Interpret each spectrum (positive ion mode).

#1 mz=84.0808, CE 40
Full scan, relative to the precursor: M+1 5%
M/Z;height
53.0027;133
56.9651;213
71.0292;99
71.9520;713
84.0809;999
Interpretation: Tentative composition C5H10N+. This scan alone may not settle the call. It comes off at 3.7 min.

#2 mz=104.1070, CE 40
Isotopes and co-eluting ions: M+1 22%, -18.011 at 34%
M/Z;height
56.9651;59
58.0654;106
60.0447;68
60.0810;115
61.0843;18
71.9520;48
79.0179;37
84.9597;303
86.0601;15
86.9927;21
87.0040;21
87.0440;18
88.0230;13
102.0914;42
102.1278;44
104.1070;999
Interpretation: Mass differences fit C2H6O to 58.0654. Small ions: 102.0914 C5H12NO+, 60.0810 C3H10N+, 60.0447 C2H6NO+, 58.0654 C3H8N+. It comes off at 3.7 min.

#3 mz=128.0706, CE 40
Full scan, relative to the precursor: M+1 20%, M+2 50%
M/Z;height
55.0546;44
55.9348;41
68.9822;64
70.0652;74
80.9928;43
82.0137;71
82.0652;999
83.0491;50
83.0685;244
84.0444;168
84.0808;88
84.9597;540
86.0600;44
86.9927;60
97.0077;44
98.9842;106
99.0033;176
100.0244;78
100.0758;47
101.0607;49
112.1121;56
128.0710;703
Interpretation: Mass differences fit CH2O2 to 82.0652. Small ions: 84.0808 C5H10N+, 84.0444 C4H6NO+, 83.0491 C5H7O+, 82.0652 C5H8N+, 70.0652 C4H8N+. Often a marker: 84.0444 (glutamate or glutamine fragment); isomers are possible. It comes off at 3.7 min.

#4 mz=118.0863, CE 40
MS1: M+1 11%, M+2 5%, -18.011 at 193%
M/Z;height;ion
56.9425;13;
56.9651;9;
58.0654;50;C3H8N+
59.0732;47;
70.0652;91;C4H8N+
71.0685;46;
72.0444;8;C3H6NO+
72.0631;17;
72.0721;25;
72.0808;123;C4H10N+
72.9372;13;
73.0753;17;
73.0841;15;
74.0601;8;C3H8NO+
74.0785;7;
74.0964;13;C4H12N+
74.9528;11;
78.9971;8;
88.0757;14;C4H10NO+
90.9477;8;
100.0759;9;C5H10NO+
100.1121;136;
101.1157;10;
116.0706;32;
118.0863;999;C5H12NO2+ (precursor)
Interpretation: The ion is C5H12NO2+. Class: Carboxylic acids and derivatives. Confidence 1.00. It comes off at 3.7 min.

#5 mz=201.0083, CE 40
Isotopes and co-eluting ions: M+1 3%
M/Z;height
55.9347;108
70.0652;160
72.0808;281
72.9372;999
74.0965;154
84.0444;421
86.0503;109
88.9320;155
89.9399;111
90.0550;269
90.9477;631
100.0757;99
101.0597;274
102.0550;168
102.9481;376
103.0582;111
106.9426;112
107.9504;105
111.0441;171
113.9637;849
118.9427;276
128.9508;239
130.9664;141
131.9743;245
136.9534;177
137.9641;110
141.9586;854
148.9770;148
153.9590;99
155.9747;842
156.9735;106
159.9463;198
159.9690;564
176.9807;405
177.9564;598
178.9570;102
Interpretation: Likely inorganic or metal-containing ion. Confidence 0.80. It comes off at 3.7 min.

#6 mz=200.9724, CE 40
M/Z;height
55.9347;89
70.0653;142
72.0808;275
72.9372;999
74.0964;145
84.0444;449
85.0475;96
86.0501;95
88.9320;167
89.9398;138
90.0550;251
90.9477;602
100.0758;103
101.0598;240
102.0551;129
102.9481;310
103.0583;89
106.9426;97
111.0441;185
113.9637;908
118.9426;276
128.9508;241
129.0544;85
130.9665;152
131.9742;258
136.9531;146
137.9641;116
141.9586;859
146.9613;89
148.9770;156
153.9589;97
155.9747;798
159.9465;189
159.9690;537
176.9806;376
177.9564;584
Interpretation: Likely inorganic or metal-containing ion. Confidence 0.80. The spectrum may be mixed. It comes off at 3.7 min.

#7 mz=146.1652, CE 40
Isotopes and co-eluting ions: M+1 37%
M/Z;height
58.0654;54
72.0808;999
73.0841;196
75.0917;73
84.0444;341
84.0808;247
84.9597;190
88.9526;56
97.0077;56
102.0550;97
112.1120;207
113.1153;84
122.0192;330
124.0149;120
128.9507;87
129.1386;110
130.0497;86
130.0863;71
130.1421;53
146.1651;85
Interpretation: Mass differences fit NH3 to 129.1386. Small ions: 129.1386 C7H17N2+, 75.0917 C3H11N2+, 72.0808 C4H10N+, 58.0654 C3H8N+. It comes off at 3.8 min.

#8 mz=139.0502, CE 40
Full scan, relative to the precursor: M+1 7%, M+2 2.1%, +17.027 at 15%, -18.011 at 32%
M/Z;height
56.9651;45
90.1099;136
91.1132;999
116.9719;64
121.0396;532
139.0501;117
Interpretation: Tentative composition C6H7N2O2+. This spectrum alone may not be enough to confirm it. Much of the strong signal is not assigned to this ion. It comes off at 3.8 min.

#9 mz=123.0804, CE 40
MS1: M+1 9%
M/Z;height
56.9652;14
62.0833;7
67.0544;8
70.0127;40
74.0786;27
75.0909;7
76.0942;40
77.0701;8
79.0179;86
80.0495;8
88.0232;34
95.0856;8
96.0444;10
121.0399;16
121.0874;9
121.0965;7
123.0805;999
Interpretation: Likely formula C8H10O ([M+H]+, ion C8H11O+). It comes off at 3.8 min.

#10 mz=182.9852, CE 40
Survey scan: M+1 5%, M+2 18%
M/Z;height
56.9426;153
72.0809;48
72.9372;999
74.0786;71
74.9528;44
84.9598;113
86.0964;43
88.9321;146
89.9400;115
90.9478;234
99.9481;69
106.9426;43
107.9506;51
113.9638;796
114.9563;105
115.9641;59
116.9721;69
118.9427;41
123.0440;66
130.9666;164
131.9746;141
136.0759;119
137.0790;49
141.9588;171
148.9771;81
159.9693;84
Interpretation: Likely inorganic or metal-containing ion. Confidence 0.80. It comes off at 3.8 min.

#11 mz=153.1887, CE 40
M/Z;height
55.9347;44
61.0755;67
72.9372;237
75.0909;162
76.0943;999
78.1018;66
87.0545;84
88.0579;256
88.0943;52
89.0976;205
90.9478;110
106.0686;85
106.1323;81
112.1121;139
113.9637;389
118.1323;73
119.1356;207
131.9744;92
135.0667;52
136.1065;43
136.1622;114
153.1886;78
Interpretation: Mass differences fit NH3 to 136.1622. It comes off at 3.8 min.

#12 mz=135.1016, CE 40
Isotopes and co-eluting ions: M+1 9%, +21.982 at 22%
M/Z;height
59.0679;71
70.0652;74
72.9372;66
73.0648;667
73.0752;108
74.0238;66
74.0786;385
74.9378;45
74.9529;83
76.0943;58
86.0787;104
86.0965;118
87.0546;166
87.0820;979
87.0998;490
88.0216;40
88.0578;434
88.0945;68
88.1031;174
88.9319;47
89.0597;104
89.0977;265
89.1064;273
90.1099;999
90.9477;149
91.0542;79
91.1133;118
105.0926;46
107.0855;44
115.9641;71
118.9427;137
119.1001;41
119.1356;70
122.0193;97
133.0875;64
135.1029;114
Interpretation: Small ions: 86.0965 C5H12N+, 73.0648 C4H9O+, 70.0652 C4H8N+. It comes off at 3.8 min.

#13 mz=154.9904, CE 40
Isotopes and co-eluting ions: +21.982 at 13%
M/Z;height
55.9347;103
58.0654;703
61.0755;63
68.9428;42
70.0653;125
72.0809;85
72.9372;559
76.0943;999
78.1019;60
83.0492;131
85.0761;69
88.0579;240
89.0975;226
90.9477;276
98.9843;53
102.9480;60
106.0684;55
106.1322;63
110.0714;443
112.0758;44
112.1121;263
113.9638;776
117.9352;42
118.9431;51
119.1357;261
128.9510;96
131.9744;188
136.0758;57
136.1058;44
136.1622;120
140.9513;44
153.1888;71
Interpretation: No annotation. It comes off at 3.8 min.

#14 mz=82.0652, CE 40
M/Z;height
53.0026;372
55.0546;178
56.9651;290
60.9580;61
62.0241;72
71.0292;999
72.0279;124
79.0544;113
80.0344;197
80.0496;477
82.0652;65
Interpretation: The ion is C5H8N+. May be an in-source fragment. Much of the strong signal is not assigned to this ion. The spectrum may be mixed. It comes off at 3.8 min.

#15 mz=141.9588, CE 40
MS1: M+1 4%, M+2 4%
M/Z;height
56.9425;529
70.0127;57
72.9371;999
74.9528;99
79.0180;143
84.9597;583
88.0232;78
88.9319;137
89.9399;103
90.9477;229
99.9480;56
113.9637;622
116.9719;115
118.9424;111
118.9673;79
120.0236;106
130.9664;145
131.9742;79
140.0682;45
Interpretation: Likely inorganic or metal-containing ion. Confidence 0.80. It comes off at 3.8 min.

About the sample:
Source: Caenorhabditis elegans
Run details: treatment: heat shock; extract: Unfractionated; method: positive mode
Study: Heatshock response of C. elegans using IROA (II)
